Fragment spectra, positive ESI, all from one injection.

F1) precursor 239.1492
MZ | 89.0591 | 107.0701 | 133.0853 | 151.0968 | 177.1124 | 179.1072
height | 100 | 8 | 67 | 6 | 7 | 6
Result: [M+H]+ of C10H22O6; best candidate, uncertain: pentaethylene glycol, OCCOCCOCCOCCOCCO. tR 494 s.
Ranked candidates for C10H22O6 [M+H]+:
pentaethylene glycol, OCCOCCOCCOCCOCCO (61%)
something else (39%)

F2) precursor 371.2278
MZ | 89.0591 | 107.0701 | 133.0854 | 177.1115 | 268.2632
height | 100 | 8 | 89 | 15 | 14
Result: [M+H]+ of C16H34O9; best candidate, uncertain: Octaethylene glycol, OCCOCCOCCOCCOCCOCCOCCOCCO. tR 506 s.
Ranked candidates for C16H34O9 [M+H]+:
Octaethylene glycol, OCCOCCOCCOCCOCCOCCOCCOCCO (56%)
something else (44%)

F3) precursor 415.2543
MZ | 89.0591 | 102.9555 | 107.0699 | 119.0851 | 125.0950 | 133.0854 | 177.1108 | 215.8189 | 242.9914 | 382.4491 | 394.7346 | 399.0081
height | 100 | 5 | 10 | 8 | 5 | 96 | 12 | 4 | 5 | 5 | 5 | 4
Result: [M+H]+ of C18H38O10; best candidate, uncertain: Nonaethylene glycol, OCCOCCOCCOCCOCCOCCOCCOCCOCCO. Class: Organooxygen compounds. tR 509 s.
Ranked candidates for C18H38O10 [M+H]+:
Nonaethylene glycol, OCCOCCOCCOCCOCCOCCOCCOCCOCCO (58%)
something else (42%)

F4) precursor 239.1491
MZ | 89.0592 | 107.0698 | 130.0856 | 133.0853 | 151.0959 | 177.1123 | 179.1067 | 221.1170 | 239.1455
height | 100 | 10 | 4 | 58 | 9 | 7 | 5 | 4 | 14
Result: [M+H]+ of C10H22O6; best candidate, uncertain: pentaethylene glycol, OCCOCCOCCOCCOCCO. tR 520 s.
Ranked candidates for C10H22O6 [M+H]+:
pentaethylene glycol, OCCOCCOCCOCCOCCO (60%)
something else (40%)

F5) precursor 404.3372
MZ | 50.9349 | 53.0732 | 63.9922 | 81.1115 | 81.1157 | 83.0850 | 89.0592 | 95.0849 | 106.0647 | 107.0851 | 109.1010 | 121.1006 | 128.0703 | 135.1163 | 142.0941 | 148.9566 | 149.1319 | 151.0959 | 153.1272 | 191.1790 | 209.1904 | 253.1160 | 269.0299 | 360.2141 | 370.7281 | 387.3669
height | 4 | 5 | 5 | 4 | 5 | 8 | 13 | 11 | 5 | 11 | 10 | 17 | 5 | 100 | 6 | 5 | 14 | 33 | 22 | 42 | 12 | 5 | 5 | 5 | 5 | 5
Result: Fragments with one fitting formula: 153.1272 C10H17O+, 151.0959 C6H15O4+, 135.1163 C10H15+. Candidate ion formulas, none certain: C22H46NO5+ (73% of fragment height). The first would be C22H42O5 as [M+NH4]+. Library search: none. tR 521 s.

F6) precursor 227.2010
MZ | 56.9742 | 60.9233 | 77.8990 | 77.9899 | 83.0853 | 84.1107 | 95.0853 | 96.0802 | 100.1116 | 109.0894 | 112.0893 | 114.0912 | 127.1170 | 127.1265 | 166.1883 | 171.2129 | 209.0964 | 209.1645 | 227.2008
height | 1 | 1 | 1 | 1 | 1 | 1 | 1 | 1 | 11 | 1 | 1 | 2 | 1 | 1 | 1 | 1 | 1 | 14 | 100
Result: Best ion formula, uncertain: C14H27O2+. This scan alone may not settle the call. tR 531 s.

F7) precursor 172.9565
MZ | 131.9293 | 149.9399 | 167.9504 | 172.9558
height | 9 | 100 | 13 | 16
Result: Reads as inorganic or metal-containing ion. tR 541 s.

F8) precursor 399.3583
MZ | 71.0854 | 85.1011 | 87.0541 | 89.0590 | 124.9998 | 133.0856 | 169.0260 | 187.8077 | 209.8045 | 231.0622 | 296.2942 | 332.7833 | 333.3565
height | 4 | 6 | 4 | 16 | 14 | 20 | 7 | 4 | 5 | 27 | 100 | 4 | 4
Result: Tentatively pendecamaine, CCCCCCCCCCCCCCCC(=O)NCCC[N+](C)(C)CC(=O)[O-] or a related isomer (C23H46N2O3, [M+H]+). This scan alone may not settle the call. tR 552 s.
Ranked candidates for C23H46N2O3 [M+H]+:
pendecamaine, CCCCCCCCCCCCCCCC(=O)NCCC[N+](C)(C)CC(=O)[O-] (51%)
something else (49%)

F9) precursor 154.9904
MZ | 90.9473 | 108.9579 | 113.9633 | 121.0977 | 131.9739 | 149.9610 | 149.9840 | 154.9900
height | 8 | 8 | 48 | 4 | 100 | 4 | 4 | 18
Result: Reads as inorganic or metal-containing ion. tR 552 s.

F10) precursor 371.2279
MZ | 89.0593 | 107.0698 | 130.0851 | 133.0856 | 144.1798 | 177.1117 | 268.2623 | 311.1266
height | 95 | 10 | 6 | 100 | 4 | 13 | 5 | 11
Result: [M+H]+ of C16H34O9; best candidate, uncertain: Octaethylene glycol, OCCOCCOCCOCCOCCOCCOCCOCCO. Class: Organooxygen compounds. tR 553 s.
Ranked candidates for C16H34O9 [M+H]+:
Octaethylene glycol, OCCOCCOCCOCCOCCOCCOCCOCCO (56%)
something else (44%)

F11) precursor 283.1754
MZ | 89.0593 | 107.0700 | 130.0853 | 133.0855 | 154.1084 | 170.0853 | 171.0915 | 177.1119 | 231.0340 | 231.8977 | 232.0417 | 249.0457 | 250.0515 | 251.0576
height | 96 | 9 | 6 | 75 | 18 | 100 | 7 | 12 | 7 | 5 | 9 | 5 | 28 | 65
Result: Main product ions: 107.0700 C4H11O3+, 89.0593 C4H9O2+. Ion formula C12H27O7+; adduct and structure open. tR 556 s.

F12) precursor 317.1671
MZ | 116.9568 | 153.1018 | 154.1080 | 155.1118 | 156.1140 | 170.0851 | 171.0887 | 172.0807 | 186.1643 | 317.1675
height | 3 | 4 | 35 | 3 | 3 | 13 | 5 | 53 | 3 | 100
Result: Fragments with one fitting formula: 154.1080 C6H12N5+, 153.1018 C8H13N2O+. No formula scored well. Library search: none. tR 558 s.

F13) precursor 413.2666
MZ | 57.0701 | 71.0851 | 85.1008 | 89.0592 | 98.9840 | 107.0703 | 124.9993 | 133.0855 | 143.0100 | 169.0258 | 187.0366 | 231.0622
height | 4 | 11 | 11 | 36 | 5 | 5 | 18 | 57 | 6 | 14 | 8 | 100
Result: Tentatively 2-[2-(2-tridecoxyethoxy)ethoxy]ethyl dihydrogen phosphate, CCCCCCCCCCCCCOCCOCCOCCOP(=O)(O)O or a related isomer (C19H41O7P, [M+H]+). tR 567 s.
Ranked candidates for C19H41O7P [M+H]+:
2-[2-(2-tridecoxyethoxy)ethoxy]ethyl dihydrogen phosphate, CCCCCCCCCCCCCOCCOCCOCCOP(=O)(O)O (37%)
CC(C)CCCCCCCCCCOCCOCCOCCOP(=O)(O)O (23%)
CCCCCCCCCCCCCOP(=O)(O)OCCOCCOCCO (3%)
something else (37%)

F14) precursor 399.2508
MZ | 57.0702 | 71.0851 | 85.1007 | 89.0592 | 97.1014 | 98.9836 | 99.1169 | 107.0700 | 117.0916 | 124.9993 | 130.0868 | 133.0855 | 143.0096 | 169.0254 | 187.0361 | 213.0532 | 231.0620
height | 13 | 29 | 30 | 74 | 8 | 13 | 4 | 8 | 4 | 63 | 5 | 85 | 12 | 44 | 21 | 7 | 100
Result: Tentatively 2-[2-(2-dodecoxyethoxy)ethoxy]ethyl dihydrogen phosphate, CCCCCCCCCCCCOCCOCCOCCOP(=O)(O)O or a related isomer (C18H39O7P, [M+H]+). tR 569 s.
Ranked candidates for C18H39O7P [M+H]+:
2-[2-(2-dodecoxyethoxy)ethoxy]ethyl dihydrogen phosphate, CCCCCCCCCCCCOCCOCCOCCOP(=O)(O)O (39%)
something else (61%)

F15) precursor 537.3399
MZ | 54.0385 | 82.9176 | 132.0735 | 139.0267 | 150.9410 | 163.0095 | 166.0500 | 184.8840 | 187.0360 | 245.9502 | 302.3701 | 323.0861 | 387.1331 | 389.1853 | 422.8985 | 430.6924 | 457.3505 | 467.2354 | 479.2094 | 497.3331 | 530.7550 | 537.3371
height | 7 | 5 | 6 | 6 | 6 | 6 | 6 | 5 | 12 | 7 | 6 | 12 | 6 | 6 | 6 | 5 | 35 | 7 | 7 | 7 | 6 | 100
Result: Ion formula C28H50NaO8+; adduct and structure open. Another ion of the same compound would help confirm this. tR 573 s.

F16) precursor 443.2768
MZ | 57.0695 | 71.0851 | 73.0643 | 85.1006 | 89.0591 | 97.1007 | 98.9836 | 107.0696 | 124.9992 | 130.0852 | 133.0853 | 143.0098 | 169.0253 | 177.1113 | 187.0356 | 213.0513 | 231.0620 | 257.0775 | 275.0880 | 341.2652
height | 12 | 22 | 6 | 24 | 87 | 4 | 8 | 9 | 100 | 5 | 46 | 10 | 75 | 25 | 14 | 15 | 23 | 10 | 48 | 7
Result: Assigned ions: 275.0880 C8H20O8P+, 169.0253 C4H10O5P+, 124.9992 C2H6O4P+, 89.0591 C4H9O2+. Tentatively CCCCCCCCCCCCOCCOCCOCCOCCOP(=O)(O)O or a related isomer (C20H43O8P, [M+H]+). tR 576 s.
Ranked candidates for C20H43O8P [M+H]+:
CCCCCCCCCCCCOCCOCCOCCOCCOP(=O)(O)O (65%)
something else (35%)

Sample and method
MS platform: LTQ Orbitrap Elite
Sample metadata: run type: blank
Project: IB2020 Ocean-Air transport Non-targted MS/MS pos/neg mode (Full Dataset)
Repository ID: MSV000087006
